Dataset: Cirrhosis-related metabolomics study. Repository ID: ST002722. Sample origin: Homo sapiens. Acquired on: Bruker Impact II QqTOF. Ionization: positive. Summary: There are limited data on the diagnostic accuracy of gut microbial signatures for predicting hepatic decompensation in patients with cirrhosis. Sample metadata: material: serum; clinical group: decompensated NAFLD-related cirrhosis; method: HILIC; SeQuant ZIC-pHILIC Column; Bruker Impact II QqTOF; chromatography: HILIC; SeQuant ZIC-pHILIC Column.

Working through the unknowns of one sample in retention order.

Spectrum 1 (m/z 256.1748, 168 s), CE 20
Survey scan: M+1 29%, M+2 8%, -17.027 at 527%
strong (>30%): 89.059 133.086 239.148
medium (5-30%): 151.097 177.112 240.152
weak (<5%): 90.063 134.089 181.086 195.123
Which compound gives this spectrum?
Neutral losses: NH3 to 239.148. No confident formula. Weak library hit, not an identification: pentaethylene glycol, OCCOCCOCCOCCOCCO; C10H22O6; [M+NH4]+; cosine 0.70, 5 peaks.

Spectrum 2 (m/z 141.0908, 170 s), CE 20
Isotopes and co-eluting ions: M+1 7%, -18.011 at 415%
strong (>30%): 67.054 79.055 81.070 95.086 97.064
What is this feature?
Neutral losses: CH2O2 to 95.086, C2H4O2 to 81.070. Fragments: 97.064 C6H9O+, 95.086 C7H11+, 81.070 C6H9+, 67.054 C5H7+. Likely formula C8H12O2 ([M+H]+, ion C8H13O2+).

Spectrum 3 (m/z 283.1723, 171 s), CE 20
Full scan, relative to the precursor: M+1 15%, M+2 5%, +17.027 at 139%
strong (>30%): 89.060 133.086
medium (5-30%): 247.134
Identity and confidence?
Likely Hexaethylene glycol, OCCOCCOCCOCCOCCOCCO or a close isomer (C12H26O7, [M+H]+). This scan alone may not settle the call.
Structure candidates for C12H26O7 [M+H]+, most likely first: Hexaethylene glycol, OCCOCCOCCOCCOCCOCCO, p=0.27; something else, p=0.73

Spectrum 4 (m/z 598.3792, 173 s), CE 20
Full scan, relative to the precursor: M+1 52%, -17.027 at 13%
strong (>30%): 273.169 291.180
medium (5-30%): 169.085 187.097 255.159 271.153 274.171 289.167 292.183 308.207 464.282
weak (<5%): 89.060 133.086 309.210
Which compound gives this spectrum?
Candidate ion formulas, none certain: C28H56NO12+, score 0.27. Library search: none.

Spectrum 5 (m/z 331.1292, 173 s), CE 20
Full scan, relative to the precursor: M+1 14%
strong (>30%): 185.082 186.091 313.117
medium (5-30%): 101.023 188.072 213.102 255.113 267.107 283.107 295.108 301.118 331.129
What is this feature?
Neutral losses: H2O to 313.117, CH2O to 301.118, 2 H2O to 295.108. Peaks explained: 313.117 C17H17N2O4+, 213.102 C13H13N2O+, 186.091 C12H12NO+, 185.082 C9H13O4+. Tentative composition C17H19N2O5+.

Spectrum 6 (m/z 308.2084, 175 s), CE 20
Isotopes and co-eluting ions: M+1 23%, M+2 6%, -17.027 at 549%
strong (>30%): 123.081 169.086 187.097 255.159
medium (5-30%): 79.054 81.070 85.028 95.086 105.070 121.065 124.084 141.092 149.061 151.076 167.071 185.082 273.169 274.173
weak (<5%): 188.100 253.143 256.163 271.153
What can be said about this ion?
Fragments: 273.169 C14H25O5+, 255.159 C14H23O4+, 169.086 C9H13O3+, 151.076 C9H11O2+, 123.081 C8H11O+, 95.086 C7H11+. Likely formula C14H26O6 ([M+NH4]+, ion C14H30NO6+).

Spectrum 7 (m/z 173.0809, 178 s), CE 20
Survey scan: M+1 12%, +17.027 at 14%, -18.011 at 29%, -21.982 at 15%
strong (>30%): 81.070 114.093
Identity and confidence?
Composition C8H13O4+; not identified further. This scan alone may not settle the call. Much of the strong signal is not assigned to this ion.

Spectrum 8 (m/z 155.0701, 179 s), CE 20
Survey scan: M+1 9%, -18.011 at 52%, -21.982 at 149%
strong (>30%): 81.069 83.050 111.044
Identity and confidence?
Neutral losses: C2H2O3 to 81.069. Assigned ions: 111.044 C6H7O2+, 81.069 C6H9+. Composition C8H11O3+; not identified further.

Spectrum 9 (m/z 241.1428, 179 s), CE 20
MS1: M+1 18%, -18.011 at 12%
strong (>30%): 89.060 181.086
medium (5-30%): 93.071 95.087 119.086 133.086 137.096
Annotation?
Neutral losses: C6H10O4 to 95.087. Tentative composition C13H21O4+. This scan alone may not settle the call.

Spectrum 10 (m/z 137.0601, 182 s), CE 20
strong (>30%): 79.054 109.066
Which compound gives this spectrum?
Neutral losses: CO to 109.066. Composition C8H9O2+; not identified further. This scan alone may not settle the call.

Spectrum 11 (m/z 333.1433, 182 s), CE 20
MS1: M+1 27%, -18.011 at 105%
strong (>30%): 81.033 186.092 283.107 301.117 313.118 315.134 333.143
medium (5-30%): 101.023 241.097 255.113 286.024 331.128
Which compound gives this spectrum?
Neutral losses: H2O to 315.134, CH4O to 301.117. Likely formula C17H20N2O5 ([M+H]+, ion C17H21N2O5+). This scan alone may not settle the call.

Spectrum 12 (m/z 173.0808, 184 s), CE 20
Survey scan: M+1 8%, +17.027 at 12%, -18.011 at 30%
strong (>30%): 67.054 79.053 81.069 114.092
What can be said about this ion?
Main product ions: 81.069 C6H9+, 79.053 C6H7+, 67.054 C5H7+. Likely formula C8H12O4 ([M+H]+, ion C8H13O4+).
Structure candidates for C8H12O4 [M+H]+, most likely first: 1-(carboxymethyl)cyclopentane-1-carboxylic acid, O=C(O)CC1(C(=O)O)CCCC1, p=0.11; 1,4-Cyclohexanedicarboxylic acid, O=C(O)C1CCC(C(=O)O)CC1, p=0.04; 1,3-Cyclohexanedicarboxylic acid, O=C(O)C1CCCC(C(=O)O)C1, p=0.03; something else, p=0.82

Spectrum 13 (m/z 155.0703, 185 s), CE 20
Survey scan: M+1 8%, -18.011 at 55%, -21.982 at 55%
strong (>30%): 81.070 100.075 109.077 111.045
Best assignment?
Neutral losses: C2H2O3 to 81.070. Composition C8H11O3+; not identified further. This scan alone may not settle the call.

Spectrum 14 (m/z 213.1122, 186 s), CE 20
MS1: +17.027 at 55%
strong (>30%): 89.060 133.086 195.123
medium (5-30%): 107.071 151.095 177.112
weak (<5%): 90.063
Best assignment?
Tentative composition C11H17O4+. Possibly formed in the source.

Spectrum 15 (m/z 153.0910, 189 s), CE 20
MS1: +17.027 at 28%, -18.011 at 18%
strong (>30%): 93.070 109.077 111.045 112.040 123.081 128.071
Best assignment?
Neutral losses: CH2O to 123.081, C3H6 to 111.045, C2H4O2 to 93.070. Main product ions: 123.081 C8H11O+, 111.045 C6H7O2+, 93.070 C7H9+. Tentative composition C9H13O2+. Much of the strong signal is not assigned to this ion.

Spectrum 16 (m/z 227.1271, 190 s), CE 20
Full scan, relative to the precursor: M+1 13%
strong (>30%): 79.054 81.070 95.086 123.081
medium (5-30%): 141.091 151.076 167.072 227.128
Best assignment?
Neutral losses: C5H8O4 to 95.086, C6H10O4 to 81.070. Fragments: 123.081 C8H11O+, 95.086 C7H11+. Likely formula C12H18O4 ([M+H]+, ion C12H19O4+).

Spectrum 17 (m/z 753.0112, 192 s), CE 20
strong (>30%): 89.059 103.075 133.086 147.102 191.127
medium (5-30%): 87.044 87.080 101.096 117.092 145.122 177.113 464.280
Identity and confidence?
By mass alone: 89.059 C4H9O2+, 87.044 C4H7O2+. Commonly read as 89.059 (polyethylene glycol unit), though other structures fit. No confident formula. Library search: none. The spectrum may be mixed.

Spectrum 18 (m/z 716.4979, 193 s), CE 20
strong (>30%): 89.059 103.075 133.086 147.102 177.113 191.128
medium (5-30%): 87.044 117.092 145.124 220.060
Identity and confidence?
By mass alone: 89.059 C4H9O2+, 87.044 C4H7O2+. Commonly read as 89.059 (polyethylene glycol unit), though other structures fit. No confident formula. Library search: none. The spectrum may be mixed.

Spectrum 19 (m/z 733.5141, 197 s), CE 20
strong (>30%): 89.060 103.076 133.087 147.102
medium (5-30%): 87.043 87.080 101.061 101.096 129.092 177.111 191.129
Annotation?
By mass alone: 89.060 C4H9O2+, 87.043 C4H7O2+. Commonly read as 89.060 (polyethylene glycol unit), though other structures fit. Candidate ion formulas, none certain: C39H73O12+, score 0.10. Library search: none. The spectrum may be mixed.

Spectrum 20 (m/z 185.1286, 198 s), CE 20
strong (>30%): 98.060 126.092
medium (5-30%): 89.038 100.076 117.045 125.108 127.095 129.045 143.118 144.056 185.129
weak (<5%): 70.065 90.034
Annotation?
Fragment formulas: 126.092 C7H12NO+, 98.060 C5H8NO+. Likely N-[3-(2-oxopyrrolidin-1-yl)propyl]acetamide, CC(=O)NCCCN1CCCC1=O (C9H16N2O2, [M+H]+). The spectrum may be mixed.
Structure candidates for C9H16N2O2 [M+H]+, most likely first: N-[3-(2-oxopyrrolidin-1-yl)propyl]acetamide, CC(=O)NCCCN1CCCC1=O, p=0.75; something else, p=0.25

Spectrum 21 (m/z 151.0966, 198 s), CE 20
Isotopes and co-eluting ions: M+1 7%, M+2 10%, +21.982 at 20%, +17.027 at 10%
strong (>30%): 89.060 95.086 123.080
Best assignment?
Likely Triethylene glycol, OCCOCCOCCO (C6H14O4, [M+H]+). Much of the strong signal is not assigned to this ion.

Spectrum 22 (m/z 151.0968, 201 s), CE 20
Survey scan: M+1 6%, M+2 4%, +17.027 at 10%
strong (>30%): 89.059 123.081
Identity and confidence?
Likely Triethylene glycol, OCCOCCOCCO (C6H14O4, [M+H]+).
Structure candidates for C6H14O4 [M+H]+, most likely first: Triethylene glycol, OCCOCCOCCO, p=0.80; something else, p=0.20
